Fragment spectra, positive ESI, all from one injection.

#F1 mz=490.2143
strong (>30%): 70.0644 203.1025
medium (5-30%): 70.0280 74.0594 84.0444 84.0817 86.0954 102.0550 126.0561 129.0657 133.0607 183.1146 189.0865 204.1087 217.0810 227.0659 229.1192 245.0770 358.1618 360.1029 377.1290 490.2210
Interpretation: Ion C19H32N5O10+, likely [M+H]+ of C19H31N5O10; structure open. Confidence 0.75. Elutes at 3.3 min.
Peak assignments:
- 70.0280 = C3H4NO+
- 70.0644 = C4H8N+
- 74.0594 = C3H8NO+
- 84.0444 = C4H6NO+
- 84.0817 = C5H10N+
- 102.0550 = C4H8NO2+
- 129.0657 = C5H9N2O2+
- 133.0607 = C4H9N2O3+
- 189.0865 = C7H13N2O4+
- 203.1025 = C8H15N2O4+
- 227.0659 = C9H11N2O5+
- 229.1192 = C10H17N2O4+
- 245.0770 = C9H13N2O6+
- 358.1618 = C15H24N3O7+
- 360.1029 = C13H18N3O9+
- 377.1290 = C13H21N4O9+

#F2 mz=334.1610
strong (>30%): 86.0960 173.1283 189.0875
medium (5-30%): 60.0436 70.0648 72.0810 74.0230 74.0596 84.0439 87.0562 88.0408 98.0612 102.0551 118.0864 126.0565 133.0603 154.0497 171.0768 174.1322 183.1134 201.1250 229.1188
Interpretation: Tentatively Ser-Asp-Ile, CCC(C)C(NC(=O)C(CC(=O)O)NC(=O)C(N)CO)C(=O)O or a related isomer (C13H23N3O7, [M+H]+). Confidence 0.51. Elutes at 3.3 min.
Peak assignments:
- 60.0436 = C2H6NO+
- 70.0648 = C4H8N+
- 72.0810 = C4H10N+
- 74.0230 = C2H4NO2+
- 74.0596 = C3H8NO+
- 84.0439 = C4H6NO+
- 86.0960 = C5H12N+
- 87.0562 = C3H7N2O+
- 102.0551 = C4H8NO2+
- 118.0864 = C5H12NO2+
- 133.0603 = C4H9N2O3+
- 154.0497 = C7H8NO3+
- 171.0768 = C7H11N2O3+
- 173.1283 = C8H17N2O2+
- 183.1134 = C9H15N2O2+
- 189.0875 = C7H13N2O4+
- 229.1188 = C10H17N2O4+

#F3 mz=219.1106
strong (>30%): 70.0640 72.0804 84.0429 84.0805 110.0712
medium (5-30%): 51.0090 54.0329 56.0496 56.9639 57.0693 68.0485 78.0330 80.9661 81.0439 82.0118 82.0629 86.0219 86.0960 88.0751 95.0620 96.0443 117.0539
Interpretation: Fragments with one fitting formula: 110.0712 C5H8N3+, 88.0751 C4H10NO+, 86.0960 C5H12N+, 84.0805 C5H10N+, 72.0804 C4H10N+, 57.0693 C4H9+, 56.0496 C3H6N+. Elutes at 3.3 min.

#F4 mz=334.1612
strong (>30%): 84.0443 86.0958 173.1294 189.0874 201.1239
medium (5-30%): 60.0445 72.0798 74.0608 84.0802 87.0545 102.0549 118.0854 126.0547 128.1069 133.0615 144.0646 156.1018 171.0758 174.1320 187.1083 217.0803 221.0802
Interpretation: Tentatively Ser-Asp-Ile, CCC(C)C(NC(=O)C(CC(=O)O)NC(=O)C(N)CO)C(=O)O or a related isomer (C13H23N3O7, [M+H]+). Class: Polypeptides. Confidence 0.51. Elutes at 3.3 min.
Peak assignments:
- 60.0445 = C2H6NO+
- 74.0608 = C3H8NO+
- 84.0443 = C4H6NO+
- 84.0802 = C5H10N+
- 86.0958 = C5H12N+
- 87.0545 = C3H7N2O+
- 102.0549 = C4H8NO2+
- 118.0854 = C5H12NO2+
- 126.0547 = C6H8NO2+
- 128.1069 = C7H14NO+
- 133.0615 = C4H9N2O3+
- 156.1018 = C8H14NO2+
- 171.0758 = C7H11N2O3+
- 173.1294 = C8H17N2O2+
- 187.1083 = C8H15N2O3+
- 189.0874 = C7H13N2O4+
- 201.1239 = C9H17N2O3+
- 221.0802 = C12H13O4+

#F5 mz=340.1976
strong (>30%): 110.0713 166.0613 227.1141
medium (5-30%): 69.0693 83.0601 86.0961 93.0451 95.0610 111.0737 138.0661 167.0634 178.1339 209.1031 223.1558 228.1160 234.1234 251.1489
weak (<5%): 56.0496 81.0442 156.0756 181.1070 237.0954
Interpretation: Tentatively CCC(C)C(N)C(=O)NC(Cc1cnc[nH]1)C(=O)NC(C)C(=O)O or a related isomer (C15H25N5O4, [M+H]+). Confidence 0.52. Elutes at 3.2 min.
Chance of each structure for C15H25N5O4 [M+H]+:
- CCC(C)C(N)C(=O)NC(Cc1cnc[nH]1)C(=O)NC(C)C(=O)O: 0.46
- CC(C)CC(N)C(=O)NC(Cc1cnc[nH]1)C(=O)NC(C)C(=O)O: 0.04
- something else: 0.50
Peak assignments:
- 69.0693 = C5H9+
- 83.0601 = C4H7N2+
- 86.0961 = C5H12N+
- 93.0451 = C5H5N2+
- 95.0610 = C5H7N2+
- 110.0713 = C5H8N3+
- 138.0661 = C6H8N3O+
- 166.0613 = C7H8N3O2+
- 178.1339 = C10H16N3+
- 209.1031 = C9H13N4O2+
- 223.1558 = C11H19N4O+
- 227.1141 = C9H15N4O3+
- 234.1234 = C12H16N3O2+

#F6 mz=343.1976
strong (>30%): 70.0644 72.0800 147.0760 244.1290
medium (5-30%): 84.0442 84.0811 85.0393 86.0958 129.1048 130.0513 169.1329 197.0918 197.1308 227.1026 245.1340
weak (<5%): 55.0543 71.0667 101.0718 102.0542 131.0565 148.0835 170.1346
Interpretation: Tentatively Val-Pro-Gln, CC(C)C(N)C(=O)N1CCCC1C(=O)NC(CCC(N)=O)C(=O)O or a related isomer (C15H26N4O5, [M+H]+). Class: Carboxylic acids and derivatives. Confidence 0.59. Elutes at 3.2 min.
Chance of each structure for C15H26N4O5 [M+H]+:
- Val-Pro-Gln, CC(C)C(N)C(=O)N1CCCC1C(=O)NC(CCC(N)=O)C(=O)O: 0.59
- something else: 0.41
Peak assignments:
- 55.0543 = C4H7+
- 70.0644 = C4H8N+
- 72.0800 = C4H10N+
- 84.0442 = C4H6NO+
- 84.0811 = C5H10N+
- 85.0393 = C3H5N2O+
- 86.0958 = C5H12N+
- 147.0760 = C5H11N2O3+
- 169.1329 = C9H17N2O+
- 197.0918 = C9H13N2O3+
- 227.1026 = C10H15N2O4+
- 244.1290 = C10H18N3O4+

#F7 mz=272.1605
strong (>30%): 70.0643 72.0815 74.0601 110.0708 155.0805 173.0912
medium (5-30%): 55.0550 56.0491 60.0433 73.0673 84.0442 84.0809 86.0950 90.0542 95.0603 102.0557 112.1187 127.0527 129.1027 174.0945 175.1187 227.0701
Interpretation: Ion C12H22N3O4+, likely [M+H]+ of C12H21N3O4; structure open. Class: Carboxylic acids and derivatives. Confidence 0.83. Elutes at 3.3 min.
Chance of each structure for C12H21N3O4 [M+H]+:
- Val-Pro-Gly, CC(C)C(N)C(=O)N1CCCC1C(=O)NCC(=O)O: 0.20
- Vazabitide A, CC(C)C(N)C(=O)NC(C(=O)O)C1CC(O)C2CN21: 0.06
- Pro-Gly-Val, CC(C)C(NC(=O)CNC(=O)C1CCCN1)C(=O)O: 0.04
- something else: 0.70
Peak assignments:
- 55.0550 = C4H7+
- 56.0491 = C3H6N+
- 70.0643 = C4H8N+
- 72.0815 = C4H10N+
- 74.0601 = C3H8NO+
- 84.0442 = C4H6NO+
- 84.0809 = C5H10N+
- 90.0542 = C3H8NO2+
- 95.0603 = C5H7N2+
- 102.0557 = C4H8NO2+
- 110.0708 = C5H8N3+
- 129.1027 = C6H13N2O+

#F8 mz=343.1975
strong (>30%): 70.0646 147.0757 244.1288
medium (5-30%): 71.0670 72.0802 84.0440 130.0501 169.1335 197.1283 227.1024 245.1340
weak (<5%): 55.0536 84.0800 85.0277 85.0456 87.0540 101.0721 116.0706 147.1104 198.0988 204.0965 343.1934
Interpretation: Tentatively Val-Pro-Gln, CC(C)C(N)C(=O)N1CCCC1C(=O)NC(CCC(N)=O)C(=O)O or a related isomer (C15H26N4O5, [M+H]+). Class: Carboxylic acids and derivatives. Confidence 0.59. Elutes at 3.2 min.
Chance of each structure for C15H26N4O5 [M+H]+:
- Val-Pro-Gln, CC(C)C(N)C(=O)N1CCCC1C(=O)NC(CCC(N)=O)C(=O)O: 0.59
- something else: 0.41
Peak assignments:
- 70.0646 = C4H8N+
- 72.0802 = C4H10N+
- 84.0440 = C4H6NO+
- 116.0706 = C5H10NO2+
- 130.0501 = C5H8NO3+
- 147.0757 = C5H11N2O3+
- 169.1335 = C9H17N2O+
- 197.1283 = C10H17N2O2+
- 227.1024 = C10H15N2O4+
- 244.1288 = C10H18N3O4+

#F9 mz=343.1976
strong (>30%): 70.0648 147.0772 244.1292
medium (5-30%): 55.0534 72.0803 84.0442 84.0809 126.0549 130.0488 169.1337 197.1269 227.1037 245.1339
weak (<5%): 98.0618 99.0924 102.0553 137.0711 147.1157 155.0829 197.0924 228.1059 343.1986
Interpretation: Tentatively Val-Pro-Gln, CC(C)C(N)C(=O)N1CCCC1C(=O)NC(CCC(N)=O)C(=O)O or a related isomer (C15H26N4O5, [M+H]+). Confidence 0.59. Elutes at 3.2 min.
Chance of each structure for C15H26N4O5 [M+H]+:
- Val-Pro-Gln, CC(C)C(N)C(=O)N1CCCC1C(=O)NC(CCC(N)=O)C(=O)O: 0.59
- something else: 0.41
Peak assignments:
- 55.0534 = C4H7+
- 70.0648 = C4H8N+
- 72.0803 = C4H10N+
- 84.0442 = C4H6NO+
- 84.0809 = C5H10N+
- 102.0553 = C4H8NO2+
- 126.0549 = C6H8NO2+
- 147.0772 = C5H11N2O3+
- 169.1337 = C9H17N2O+
- 227.1037 = C10H15N2O4+
- 244.1292 = C10H18N3O4+
- 343.1986 = precursor

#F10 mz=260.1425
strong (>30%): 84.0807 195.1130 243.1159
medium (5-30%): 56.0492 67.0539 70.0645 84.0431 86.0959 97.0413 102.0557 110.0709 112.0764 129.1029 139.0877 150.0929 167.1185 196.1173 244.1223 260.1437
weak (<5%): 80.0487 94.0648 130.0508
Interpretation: Ion C11H22N3O2S+, likely [M+H]+ of C11H21N3O2S; structure open. Confidence 0.76. Elutes at 3.2 min.
Chance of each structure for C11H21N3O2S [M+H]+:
- CSCCC1NC(=O)C(CCCCN)NC1=O (in silico): 0.10
- something else: 0.90
Peak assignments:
- 56.0492 = C3H6N+
- 67.0539 = C5H7+
- 70.0645 = C4H8N+
- 80.0487 = C5H6N+
- 84.0807 = C5H10N+
- 86.0959 = C5H12N+
- 94.0648 = C6H8N+
- 102.0557 = C4H8NO2+
- 110.0709 = C5H8N3+
- 112.0764 = C6H10NO+
- 129.1029 = C6H13N2O+
- 139.0877 = C7H11N2O+
- 167.1185 = C9H15N2O+
- 195.1130 = C10H15N2O2+
- 243.1159 = C11H19N2O2S+
- 260.1437 = precursor

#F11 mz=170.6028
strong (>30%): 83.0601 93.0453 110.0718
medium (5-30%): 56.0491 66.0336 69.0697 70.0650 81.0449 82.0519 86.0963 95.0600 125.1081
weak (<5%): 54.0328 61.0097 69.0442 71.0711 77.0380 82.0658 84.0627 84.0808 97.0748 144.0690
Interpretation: Unknown. Elutes at 3.2 min.

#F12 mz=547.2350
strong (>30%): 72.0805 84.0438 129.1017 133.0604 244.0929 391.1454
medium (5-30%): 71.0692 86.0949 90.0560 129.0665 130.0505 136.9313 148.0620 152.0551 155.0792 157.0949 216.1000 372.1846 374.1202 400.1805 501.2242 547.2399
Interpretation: Tentative composition C21H35N6O11+. Confidence 0.60. Elutes at 3.3 min.
Chance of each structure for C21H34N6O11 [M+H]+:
- CC(C)C(NC(=O)C(CCC(=O)O)NC(=O)C(N)CC(N)=O)C(=O)NCC(=O)NC(CCC(=O)O)C(=O)O (in silico): 0.08
- CC(C)C(NC(=O)CNC(=O)C(CCC(N)=O)NC(=O)C(N)CCC(=O)O)C(=O)NC(CC(=O)O)C(=O)O (in silico): 0.03
- something else: 0.89
Peak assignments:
- 72.0805 = C4H10N+
- 84.0438 = C4H6NO+
- 90.0560 = C3H8NO2+
- 129.0665 = C5H9N2O2+
- 129.1017 = C6H13N2O+
- 130.0505 = C5H8NO3+
- 133.0604 = C4H9N2O3+
- 148.0620 = C6H6N5+
- 152.0551 = C4H10NO5+
- 244.0929 = C9H14N3O5+
- 374.1202 = C14H20N3O9+
- 391.1454 = C14H23N4O9+
- 400.1805 = C15H30NO11+
- 547.2399 = precursor

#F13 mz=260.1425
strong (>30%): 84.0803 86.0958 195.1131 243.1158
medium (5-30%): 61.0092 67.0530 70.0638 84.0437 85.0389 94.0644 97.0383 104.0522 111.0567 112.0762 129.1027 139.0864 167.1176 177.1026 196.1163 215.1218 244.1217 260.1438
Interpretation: Ion C11H22N3O2S+, likely [M+H]+ of C11H21N3O2S; structure open. Confidence 0.83. Elutes at 3.2 min.
Peak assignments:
- 84.0437 = C4H6NO+
- 84.0803 = C5H10N+
- 85.0389 = C3H5N2O+
- 86.0958 = C5H12N+
- 94.0644 = C6H8N+
- 104.0522 = C4H10NS+
- 112.0762 = C6H10NO+
- 129.1027 = C6H13N2O+
- 139.0864 = C7H11N2O+
- 167.1176 = C9H15N2O+
- 177.1026 = C10H13N2O+
- 195.1131 = C10H15N2O2+
- 215.1218 = C10H19N2OS+
- 243.1158 = C11H19N2O2S+
- 260.1438 = precursor

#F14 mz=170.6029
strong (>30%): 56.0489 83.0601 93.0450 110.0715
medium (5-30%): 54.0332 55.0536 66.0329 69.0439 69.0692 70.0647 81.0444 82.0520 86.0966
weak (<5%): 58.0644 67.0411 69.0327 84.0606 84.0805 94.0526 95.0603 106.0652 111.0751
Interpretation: Not annotated. Elutes at 3.2 min.

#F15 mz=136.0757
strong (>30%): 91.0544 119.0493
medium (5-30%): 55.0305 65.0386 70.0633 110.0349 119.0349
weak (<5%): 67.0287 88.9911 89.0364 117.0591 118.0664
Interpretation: Composition C8H10NO+; not identified further. This scan alone may not settle the call. Confidence 0.98. Elutes at 3.2 min.
Peak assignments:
- 65.0386 = C5H5+
- 91.0544 = C7H7+
- 119.0493 = C8H7O+

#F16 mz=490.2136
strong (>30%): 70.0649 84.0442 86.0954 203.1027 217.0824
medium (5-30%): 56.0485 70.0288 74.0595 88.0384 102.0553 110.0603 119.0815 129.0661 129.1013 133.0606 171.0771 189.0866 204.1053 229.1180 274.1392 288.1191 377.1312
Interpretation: Ion C19H32N5O10+, likely [M+H]+ of C19H31N5O10; structure open. Confidence 0.76. Elutes at 3.3 min.
Peak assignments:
- 70.0288 = C3H4NO+
- 70.0649 = C4H8N+
- 74.0595 = C3H8NO+
- 84.0442 = C4H6NO+
- 102.0553 = C4H8NO2+
- 110.0603 = C6H8NO+
- 119.0815 = C4H11N2O2+
- 129.0661 = C5H9N2O2+
- 133.0606 = C4H9N2O3+
- 171.0771 = C7H11N2O3+
- 189.0866 = C7H13N2O4+
- 203.1027 = C8H15N2O4+
- 217.0824 = C8H13N2O5+
- 229.1180 = C10H17N2O4+
- 274.1392 = C11H20N3O5+
- 288.1191 = C11H18N3O6+
- 377.1312 = C13H21N4O9+

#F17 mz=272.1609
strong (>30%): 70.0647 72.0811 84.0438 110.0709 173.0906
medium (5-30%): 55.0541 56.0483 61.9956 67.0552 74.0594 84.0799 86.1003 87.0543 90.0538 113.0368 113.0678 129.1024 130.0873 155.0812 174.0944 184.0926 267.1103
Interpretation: Ion C12H22N3O4+, likely [M+H]+ of C12H21N3O4; structure open. This scan alone may not settle the call. Confidence 0.76. Elutes at 3.3 min.
Chance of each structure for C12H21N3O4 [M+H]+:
- Val-Pro-Gly, CC(C)C(N)C(=O)N1CCCC1C(=O)NCC(=O)O: 0.31
- Val-Gly-Pro, CC(C)C(N)C(=O)NCC(=O)N1CCCC1C(=O)O: 0.06
- something else: 0.63
Peak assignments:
- 55.0541 = C4H7+
- 67.0552 = C5H7+
- 70.0647 = C4H8N+
- 72.0811 = C4H10N+
- 74.0594 = C3H8NO+
- 84.0438 = C4H6NO+
- 84.0799 = C5H10N+
- 110.0709 = C5H8N3+
- 129.1024 = C6H13N2O+
- 155.0812 = C7H11N2O2+

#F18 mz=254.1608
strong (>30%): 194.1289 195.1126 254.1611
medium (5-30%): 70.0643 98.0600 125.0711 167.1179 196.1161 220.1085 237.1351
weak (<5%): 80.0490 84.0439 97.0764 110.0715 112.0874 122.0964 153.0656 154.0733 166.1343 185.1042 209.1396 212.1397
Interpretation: Tentatively Verpacamide A, NC(N)=NCCCC1NC(=O)C2CCCN2C1=O or a related isomer (C11H19N5O2, [M+H]+). Confidence 0.59. Elutes at 3.2 min.
Chance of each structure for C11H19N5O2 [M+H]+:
- Verpacamide A, NC(N)=NCCCC1NC(=O)C2CCCN2C1=O: 0.59
- something else: 0.41
Peak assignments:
- 70.0643 = C4H8N+
- 98.0600 = C5H8NO+
- 125.0711 = C6H9N2O+
- 167.1179 = C9H15N2O+
- 194.1289 = C10H16N3O+
- 195.1126 = C10H15N2O2+
- 237.1351 = C11H17N4O2+
- 254.1611 = precursor

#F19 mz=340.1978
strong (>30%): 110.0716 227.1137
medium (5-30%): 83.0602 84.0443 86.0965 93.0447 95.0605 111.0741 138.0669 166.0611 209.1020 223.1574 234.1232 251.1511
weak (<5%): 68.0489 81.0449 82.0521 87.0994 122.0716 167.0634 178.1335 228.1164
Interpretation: Tentatively CCC(C)C(N)C(=O)NC(Cc1cnc[nH]1)C(=O)NC(C)C(=O)O or a related isomer (C15H25N5O4, [M+H]+). Confidence 0.52. Elutes at 3.2 min.
Chance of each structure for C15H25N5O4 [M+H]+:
- CCC(C)C(N)C(=O)NC(Cc1cnc[nH]1)C(=O)NC(C)C(=O)O: 0.46
- CC(C)CC(N)C(=O)NC(Cc1cnc[nH]1)C(=O)NC(C)C(=O)O: 0.04
- something else: 0.50
Peak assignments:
- 83.0602 = C4H7N2+
- 84.0443 = C4H6NO+
- 86.0965 = C5H12N+
- 93.0447 = C5H5N2+
- 95.0605 = C5H7N2+
- 110.0716 = C5H8N3+
- 138.0669 = C6H8N3O+
- 166.0611 = C7H8N3O2+
- 178.1335 = C10H16N3+
- 223.1574 = C13H21NO2+•
- 227.1137 = C9H15N4O3+
- 234.1232 = C12H16N3O2+
- 251.1511 = C12H19N4O2+

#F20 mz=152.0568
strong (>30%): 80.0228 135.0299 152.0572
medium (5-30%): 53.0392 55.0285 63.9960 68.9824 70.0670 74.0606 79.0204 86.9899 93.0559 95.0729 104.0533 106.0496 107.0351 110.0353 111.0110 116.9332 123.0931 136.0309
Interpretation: Composition C5H6N5O+; not identified further. This scan alone may not settle the call. Confidence 0.98. Elutes at 3.2 min.
Peak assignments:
- 55.0285 = C2H3N2+
- 107.0351 = C4H3N4+
- 110.0353 = C4H4N3O+
- 135.0299 = C5H3N4O+
- 152.0572 = precursor

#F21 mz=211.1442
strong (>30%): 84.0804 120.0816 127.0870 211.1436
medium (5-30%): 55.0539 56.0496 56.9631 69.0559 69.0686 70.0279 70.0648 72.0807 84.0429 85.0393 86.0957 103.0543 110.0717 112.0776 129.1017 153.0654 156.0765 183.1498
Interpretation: Tentative composition C11H19N2O2+. Confidence 0.63. Elutes at 3.2 min.
Peak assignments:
- 55.0539 = C4H7+
- 56.0496 = C3H6N+
- 70.0279 = C3H4NO+
- 70.0648 = C4H8N+
- 72.0807 = C4H10N+
- 84.0804 = C5H10N+
- 85.0393 = C3H5N2O+
- 86.0957 = C5H12N+
- 103.0543 = C8H7+
- 120.0816 = C8H10N+
- 127.0870 = C6H11N2O+
- 129.1017 = C6H13N2O+
- 153.0654 = C7H9N2O2+
- 183.1498 = C10H19N2O+
- 211.1436 = precursor

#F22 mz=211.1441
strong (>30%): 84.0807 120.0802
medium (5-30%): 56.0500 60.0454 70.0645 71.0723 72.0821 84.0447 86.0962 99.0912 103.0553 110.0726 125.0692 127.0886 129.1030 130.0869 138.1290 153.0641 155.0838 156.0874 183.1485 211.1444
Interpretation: Tentative composition C11H19N2O2+. Confidence 0.74. Elutes at 3.2 min.
Peak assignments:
- 56.0500 = C3H6N+
- 60.0454 = C2H6NO+
- 70.0645 = C4H8N+
- 84.0447 = C4H6NO+
- 84.0807 = C5H10N+
- 86.0962 = C5H12N+
- 99.0912 = C5H11N2+
- 103.0553 = C8H7+
- 120.0802 = C8H10N+
- 129.1030 = C6H13N2O+
- 130.0869 = C6H12NO2+
- 183.1485 = C10H19N2O+
- 211.1444 = precursor

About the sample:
Source: Pseudomonas aeruginosa
Instrument: timsTOF Pro
Study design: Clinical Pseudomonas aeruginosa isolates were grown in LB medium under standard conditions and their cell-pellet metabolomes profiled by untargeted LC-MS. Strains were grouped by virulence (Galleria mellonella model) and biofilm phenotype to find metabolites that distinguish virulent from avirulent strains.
Time: grown to OD600 about 2
Medium: LB medium
Method: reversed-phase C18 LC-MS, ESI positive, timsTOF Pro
Extract: methanol
Material: bacterial cell pellet
Strain: isolate ESP088
Data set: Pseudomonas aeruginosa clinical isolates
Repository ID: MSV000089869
